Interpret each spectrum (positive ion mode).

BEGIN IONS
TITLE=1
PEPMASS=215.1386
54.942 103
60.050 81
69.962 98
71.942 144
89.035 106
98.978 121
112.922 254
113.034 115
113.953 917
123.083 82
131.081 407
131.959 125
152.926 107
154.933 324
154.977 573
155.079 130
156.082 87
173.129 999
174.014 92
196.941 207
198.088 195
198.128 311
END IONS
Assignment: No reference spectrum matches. No confident formula. Losses from the precursor: C2H2O to 173.129. By mass alone: 131.081 C5H11N2O2+, 113.034 C4H5N2O2+. RT = 0.1 min

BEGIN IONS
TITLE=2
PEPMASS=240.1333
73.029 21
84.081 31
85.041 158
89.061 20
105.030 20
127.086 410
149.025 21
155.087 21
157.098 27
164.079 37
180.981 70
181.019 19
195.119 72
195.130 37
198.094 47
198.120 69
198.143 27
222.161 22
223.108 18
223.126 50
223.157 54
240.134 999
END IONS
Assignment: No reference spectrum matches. No confident formula. By mass alone: 84.081 C5H10N+, 73.029 C3H5O2+. RT = 0.1 min

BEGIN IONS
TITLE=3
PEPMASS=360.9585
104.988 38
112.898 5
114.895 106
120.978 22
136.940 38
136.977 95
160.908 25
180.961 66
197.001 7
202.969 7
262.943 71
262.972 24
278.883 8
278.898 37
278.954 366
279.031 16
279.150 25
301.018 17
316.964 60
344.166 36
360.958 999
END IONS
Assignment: Reads as inorganic or metal-containing ion. (p = 0.80). RT = 0.4 min

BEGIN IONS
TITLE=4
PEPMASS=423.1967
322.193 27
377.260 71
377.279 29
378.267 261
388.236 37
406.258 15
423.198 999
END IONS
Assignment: Composition C20H32NaO8+; not identified further. This ion alone may not settle the call. RT = 0.5 min

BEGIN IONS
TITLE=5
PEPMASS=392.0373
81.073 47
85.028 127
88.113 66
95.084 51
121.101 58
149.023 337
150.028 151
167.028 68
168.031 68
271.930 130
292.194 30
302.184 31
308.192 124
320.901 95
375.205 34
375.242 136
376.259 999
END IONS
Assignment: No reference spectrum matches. No confident formula. By mass alone: 121.101 C9H13+, 88.113 C5H14N+, 85.028 C4H5O2+. RT = 0.6 min

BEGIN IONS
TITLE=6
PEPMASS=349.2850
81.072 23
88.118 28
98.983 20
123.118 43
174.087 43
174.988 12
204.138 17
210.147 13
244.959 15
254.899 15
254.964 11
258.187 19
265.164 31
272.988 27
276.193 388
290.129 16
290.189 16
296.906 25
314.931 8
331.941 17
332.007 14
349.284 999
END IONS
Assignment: Composition C21H37N2O2+; not identified further. A better scan would help confirm this. RT = 0.8 min

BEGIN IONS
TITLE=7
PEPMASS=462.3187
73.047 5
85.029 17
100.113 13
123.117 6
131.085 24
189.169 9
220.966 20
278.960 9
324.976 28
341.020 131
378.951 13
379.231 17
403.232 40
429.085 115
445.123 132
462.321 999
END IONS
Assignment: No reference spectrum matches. No confident formula. By mass alone: 131.085 C10H11+, 100.113 C6H14N+, 85.029 C4H5O2+. RT = 0.8 min

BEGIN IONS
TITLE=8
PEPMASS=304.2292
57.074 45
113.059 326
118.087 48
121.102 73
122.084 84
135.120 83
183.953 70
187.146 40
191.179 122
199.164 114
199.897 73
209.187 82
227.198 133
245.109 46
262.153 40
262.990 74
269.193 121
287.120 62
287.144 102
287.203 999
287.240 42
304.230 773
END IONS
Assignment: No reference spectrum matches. Ranked ion formulas (unconfirmed): C16H34NO2S+ 0.34. Losses from the precursor: NH3 to 287.203, H2O + NH3 to 269.193. By mass alone: 121.102 C9H13+. RT = 0.9 min

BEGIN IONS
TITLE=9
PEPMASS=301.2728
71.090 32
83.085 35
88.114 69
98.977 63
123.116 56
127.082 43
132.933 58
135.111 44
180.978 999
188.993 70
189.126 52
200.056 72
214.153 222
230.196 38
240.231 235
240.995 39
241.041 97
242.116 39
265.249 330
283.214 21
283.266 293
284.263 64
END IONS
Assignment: Ion C18H37O3+, likely [M+H]+ of C18H36O3; structure open. RT = 0.9 min

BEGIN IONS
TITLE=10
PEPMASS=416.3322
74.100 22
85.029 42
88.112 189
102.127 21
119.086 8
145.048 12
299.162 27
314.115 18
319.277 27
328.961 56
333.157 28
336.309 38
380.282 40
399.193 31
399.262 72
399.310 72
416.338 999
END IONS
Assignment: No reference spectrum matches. No confident formula. By mass alone: 102.127 C6H16N+, 88.112 C5H14N+, 85.029 C4H5O2+. RT = 0.9 min

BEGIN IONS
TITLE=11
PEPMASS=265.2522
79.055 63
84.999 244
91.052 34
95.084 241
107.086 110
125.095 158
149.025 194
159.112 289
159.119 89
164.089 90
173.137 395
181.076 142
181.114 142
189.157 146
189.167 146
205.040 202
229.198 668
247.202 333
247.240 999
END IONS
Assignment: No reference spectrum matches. No confident formula. By mass alone: 107.086 C8H11+, 79.055 C6H7+. RT = 1.0 min

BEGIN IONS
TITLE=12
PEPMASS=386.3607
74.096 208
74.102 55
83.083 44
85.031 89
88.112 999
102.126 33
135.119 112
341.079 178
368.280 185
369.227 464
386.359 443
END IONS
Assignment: Tentative composition C23H48NO3+. (p = 0.72). RT = 1.0 min.
Assigned peaks: 74.096 C4H12N+; 88.112 C5H14N+; 386.359 precursor
Structure candidates for C23H44O3 [M+NH4]+, most likely first: 12-(decoxymethoxy)dodec-11-enal, CCCCCCCCCCOCOC=CCCCCCCCCCC=O 0.09; 13-(nonoxymethoxy)tridec-12-enal, CCCCCCCCCOCOC=CCCCCCCCCCCC=O 0.04; something else 0.87

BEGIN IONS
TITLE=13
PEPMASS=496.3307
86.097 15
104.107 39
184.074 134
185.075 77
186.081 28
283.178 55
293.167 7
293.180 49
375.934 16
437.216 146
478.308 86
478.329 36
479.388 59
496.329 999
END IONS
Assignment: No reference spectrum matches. No confident formula. By mass alone: 104.107 C5H14NO+, 86.097 C5H12N+. RT = 1.2 min

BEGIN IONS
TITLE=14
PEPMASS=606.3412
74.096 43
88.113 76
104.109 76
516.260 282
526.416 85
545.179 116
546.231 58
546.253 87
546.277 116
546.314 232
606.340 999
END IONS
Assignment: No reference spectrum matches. No confident formula. By mass alone: 88.113 C5H14N+, 74.096 C4H12N+. RT = 1.2 min

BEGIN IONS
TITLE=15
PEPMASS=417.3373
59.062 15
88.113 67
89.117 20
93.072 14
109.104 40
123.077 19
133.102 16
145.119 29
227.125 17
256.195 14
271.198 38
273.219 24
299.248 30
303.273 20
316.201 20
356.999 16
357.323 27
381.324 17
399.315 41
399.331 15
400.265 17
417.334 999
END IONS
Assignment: Tentative composition C27H45O3+. A better scan would help confirm this. RT = 1.5 min

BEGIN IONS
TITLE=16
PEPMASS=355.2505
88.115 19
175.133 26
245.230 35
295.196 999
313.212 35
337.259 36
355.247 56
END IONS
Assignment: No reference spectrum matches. Ranked ion formulas (unconfirmed): C18H35N4OS+ 0.10. RT = 2.1 min

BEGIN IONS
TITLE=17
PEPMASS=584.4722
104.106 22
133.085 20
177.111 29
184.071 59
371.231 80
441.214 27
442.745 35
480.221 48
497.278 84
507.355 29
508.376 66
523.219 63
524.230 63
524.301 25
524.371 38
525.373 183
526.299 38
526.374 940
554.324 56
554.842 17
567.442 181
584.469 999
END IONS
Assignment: Tentative composition C30H66NO9+. The call may need more than this one scan. RT = 2.4 min

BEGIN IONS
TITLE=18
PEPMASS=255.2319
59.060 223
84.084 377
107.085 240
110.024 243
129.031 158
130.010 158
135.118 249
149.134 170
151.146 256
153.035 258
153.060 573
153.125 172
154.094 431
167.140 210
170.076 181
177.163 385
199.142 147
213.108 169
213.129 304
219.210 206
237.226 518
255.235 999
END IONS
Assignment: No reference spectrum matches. No confident formula. RT = 2.4 min

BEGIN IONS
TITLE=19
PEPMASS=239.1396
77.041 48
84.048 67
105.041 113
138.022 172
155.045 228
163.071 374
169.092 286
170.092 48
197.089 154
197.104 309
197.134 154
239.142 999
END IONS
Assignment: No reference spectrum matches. No confident formula. By mass alone: 155.045 C6H7N2O3+. RT = 2.5 min

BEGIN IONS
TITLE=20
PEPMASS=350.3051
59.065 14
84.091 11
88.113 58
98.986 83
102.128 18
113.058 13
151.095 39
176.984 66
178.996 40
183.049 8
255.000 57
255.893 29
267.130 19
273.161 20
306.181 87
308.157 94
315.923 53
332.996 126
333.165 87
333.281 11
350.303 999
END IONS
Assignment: Tentative composition C22H40NO2+. RT = 2.5 min

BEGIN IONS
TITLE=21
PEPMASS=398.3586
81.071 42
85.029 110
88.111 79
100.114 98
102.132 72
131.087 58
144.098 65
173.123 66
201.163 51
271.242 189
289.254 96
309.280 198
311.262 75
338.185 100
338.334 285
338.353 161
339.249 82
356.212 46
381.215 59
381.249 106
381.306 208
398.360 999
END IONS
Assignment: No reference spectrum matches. No confident formula. By mass alone: 88.111 C5H14N+, 85.029 C4H5O2+, 81.071 C6H9+. RT = 2.5 min

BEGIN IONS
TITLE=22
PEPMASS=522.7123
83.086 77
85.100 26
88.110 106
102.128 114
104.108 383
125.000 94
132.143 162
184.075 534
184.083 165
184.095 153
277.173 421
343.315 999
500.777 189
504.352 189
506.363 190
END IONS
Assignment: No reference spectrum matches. No confident formula. By mass alone: 104.108 C5H14NO+, 102.128 C6H16N+, 83.086 C6H11+. RT = 2.5 min

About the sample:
Organism or sample type: Mus musculus
This injection: enos background: +/+; health: diabetic; material: sciatic nerve; genotype: db/db
Data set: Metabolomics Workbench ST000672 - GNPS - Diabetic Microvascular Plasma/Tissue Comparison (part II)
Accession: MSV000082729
